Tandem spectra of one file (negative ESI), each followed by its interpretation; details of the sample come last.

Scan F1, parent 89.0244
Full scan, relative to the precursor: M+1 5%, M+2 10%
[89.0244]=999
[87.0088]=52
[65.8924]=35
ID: The ion is C3H5O3-. A better scan would help confirm this. Observed at 7.0 min. CE 57.

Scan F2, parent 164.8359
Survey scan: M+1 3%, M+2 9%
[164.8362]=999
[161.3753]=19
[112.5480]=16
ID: Likely inorganic or metal-containing ion. A better scan would help confirm this. Observed at 6.9 min. CE 57.

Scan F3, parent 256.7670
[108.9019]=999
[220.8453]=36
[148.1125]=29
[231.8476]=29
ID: Likely inorganic or metal-containing ion. Observed at 6.8 min. CE 57.

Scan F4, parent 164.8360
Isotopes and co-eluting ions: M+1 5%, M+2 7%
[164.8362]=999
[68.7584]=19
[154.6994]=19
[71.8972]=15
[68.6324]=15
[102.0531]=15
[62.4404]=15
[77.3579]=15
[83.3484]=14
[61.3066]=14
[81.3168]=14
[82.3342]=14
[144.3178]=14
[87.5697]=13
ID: Likely inorganic or metal-containing ion. A better scan would help confirm this. Observed at 6.9 min. CE 57.

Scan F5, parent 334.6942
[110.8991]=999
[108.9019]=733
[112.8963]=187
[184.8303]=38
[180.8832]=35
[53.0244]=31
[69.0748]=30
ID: Likely inorganic or metal-containing ion. Observed at 6.9 min. CE 57.

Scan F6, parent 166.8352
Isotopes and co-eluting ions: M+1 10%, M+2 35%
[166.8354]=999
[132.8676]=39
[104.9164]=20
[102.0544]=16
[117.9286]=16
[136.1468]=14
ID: Likely inorganic or metal-containing ion. Observed at 7.0 min. CE 57.

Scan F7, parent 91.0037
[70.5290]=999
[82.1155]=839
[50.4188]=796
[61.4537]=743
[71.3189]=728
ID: Ion formula probably C2H3O4-. A better scan would help confirm this. Much of the strong signal is not assigned to this ion. Observed at 6.9 min. CE 57.

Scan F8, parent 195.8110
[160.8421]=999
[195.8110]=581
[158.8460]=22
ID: Likely inorganic or metal-containing ion. Observed at 7.0 min. CE 57.

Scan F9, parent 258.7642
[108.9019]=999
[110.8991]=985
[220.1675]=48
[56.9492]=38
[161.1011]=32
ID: Likely inorganic or metal-containing ion. A better scan would help confirm this. Observed at 6.8 min. CE 57.

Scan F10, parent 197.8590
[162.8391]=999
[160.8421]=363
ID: Likely inorganic or metal-containing ion. The spectrum may be mixed. Observed at 7.1 min. CE 57.

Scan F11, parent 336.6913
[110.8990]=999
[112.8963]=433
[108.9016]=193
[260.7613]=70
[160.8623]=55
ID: Likely inorganic or metal-containing ion. Observed at 6.9 min. CE 57.

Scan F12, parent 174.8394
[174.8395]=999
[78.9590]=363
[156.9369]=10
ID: Likely inorganic or metal-containing ion. A better scan would help confirm this. Observed at 7.0 min. CE 57.

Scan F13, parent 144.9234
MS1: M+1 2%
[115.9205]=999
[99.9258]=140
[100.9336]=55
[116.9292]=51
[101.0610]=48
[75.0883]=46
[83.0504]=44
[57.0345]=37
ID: Likely inorganic or metal-containing ion. Observed at 7.0 min. CE 57.

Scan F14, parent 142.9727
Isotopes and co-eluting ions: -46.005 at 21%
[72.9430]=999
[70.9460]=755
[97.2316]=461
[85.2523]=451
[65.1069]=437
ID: Likely inorganic or metal-containing ion. Observed at 6.9 min. CE 57.

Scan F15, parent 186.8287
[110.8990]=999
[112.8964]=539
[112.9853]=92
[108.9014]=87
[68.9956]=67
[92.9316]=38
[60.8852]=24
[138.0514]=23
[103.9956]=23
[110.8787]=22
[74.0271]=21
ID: Likely inorganic or metal-containing ion. Observed at 6.9 min. CE 57.

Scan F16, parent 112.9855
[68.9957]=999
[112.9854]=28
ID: [M-H]- of C2HF3O2; best candidate, uncertain: Trifluoroacetic acid, O=C(O)C(F)(F)F. Class: Carboxylic acids and derivatives. A better scan would help confirm this. The spectrum may be mixed. Observed at 6.8 min. CE 57.
Chance of each structure for C2HF3O2 [M-H]-: Trifluoroacetic acid, O=C(O)C(F)(F)F (54%); 2,2-difluoro-2-hydroxyacetyl fluoride, O=C(F)C(O)(F)F (10%); 3,3,4-trifluorodioxetane, FC1OOC1(F)F (5%); none of these (31%)
Annotated peaks: 112.9854 = C2F3O2- (precursor); 68.9957 = CF3- (CO2 lost)

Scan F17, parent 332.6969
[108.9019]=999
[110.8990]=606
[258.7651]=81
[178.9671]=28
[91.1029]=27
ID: Likely inorganic or metal-containing ion. Observed at 6.9 min. CE 57.

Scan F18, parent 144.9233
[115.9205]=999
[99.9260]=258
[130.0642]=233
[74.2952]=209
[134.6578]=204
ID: Likely inorganic or metal-containing ion. A better scan would help confirm this. The spectrum may be mixed. Observed at 6.9 min. CE 57.

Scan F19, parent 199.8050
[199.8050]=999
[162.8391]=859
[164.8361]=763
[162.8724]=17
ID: Likely inorganic or metal-containing ion. A better scan would help confirm this. Observed at 7.0 min. CE 57.

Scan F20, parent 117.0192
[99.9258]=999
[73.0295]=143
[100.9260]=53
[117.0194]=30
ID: C4H5O4-; most likely C4H6O4 as [M-H]-. No structure assigned. The spectrum may be mixed. Observed at 7.0 min. CE 57.

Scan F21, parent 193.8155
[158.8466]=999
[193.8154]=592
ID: Likely inorganic or metal-containing ion. A better scan would help confirm this. Observed at 7.0 min. CE 57.

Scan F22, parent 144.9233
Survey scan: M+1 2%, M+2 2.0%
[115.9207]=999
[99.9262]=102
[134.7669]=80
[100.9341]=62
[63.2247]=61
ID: Probably not a sample metabolite as such: iron adduct ion, FeC2HO4-. Observed at 7.0 min. CE 57.

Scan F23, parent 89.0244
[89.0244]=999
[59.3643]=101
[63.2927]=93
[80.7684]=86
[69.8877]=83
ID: The ion is C3H5O3-. A better scan would help confirm this. Observed at 6.9 min. CE 57.

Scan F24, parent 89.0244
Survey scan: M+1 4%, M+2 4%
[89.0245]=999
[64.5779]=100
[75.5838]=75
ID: Ion formula probably C3H5O3-. A better scan would help confirm this. Observed at 6.9 min. CE 57.

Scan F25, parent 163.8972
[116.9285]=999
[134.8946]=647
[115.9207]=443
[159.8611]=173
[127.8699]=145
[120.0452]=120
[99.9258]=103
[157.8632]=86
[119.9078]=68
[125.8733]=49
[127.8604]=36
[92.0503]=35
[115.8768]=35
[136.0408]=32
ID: Likely inorganic or metal-containing ion. Observed at 7.0 min. CE 57.

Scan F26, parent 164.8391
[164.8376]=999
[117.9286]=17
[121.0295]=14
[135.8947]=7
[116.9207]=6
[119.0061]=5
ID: Likely inorganic or metal-containing ion. Observed at 7.0 min. CE 57.

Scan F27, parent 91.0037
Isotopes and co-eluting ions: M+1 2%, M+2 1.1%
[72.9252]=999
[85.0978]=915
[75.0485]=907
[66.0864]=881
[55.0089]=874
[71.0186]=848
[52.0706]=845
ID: Ion formula probably C2H3O4-. A better scan would help confirm this. Much of the strong signal is not assigned to this ion. Observed at 6.8 min. CE 57.

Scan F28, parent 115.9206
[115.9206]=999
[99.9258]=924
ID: Likely inorganic or metal-containing ion. Observed at 7.0 min. CE 57.

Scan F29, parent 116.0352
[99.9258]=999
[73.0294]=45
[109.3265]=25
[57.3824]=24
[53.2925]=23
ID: The ion is C4H6NO3-. A better scan would help confirm this. The spectrum may be mixed. Observed at 7.0 min. CE 57.

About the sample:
Species: Homo sapiens; Rickettsia parkeri
Mass spectrometer: Thermo Q Exactive HF hybrid Orbitrap
Strain: A549
Treatment: Rickettsia parkeri infection
Time: 4 days
Material: A549 cells
Sample metadata: genotype: Rickettsia parkeri & human
Dataset: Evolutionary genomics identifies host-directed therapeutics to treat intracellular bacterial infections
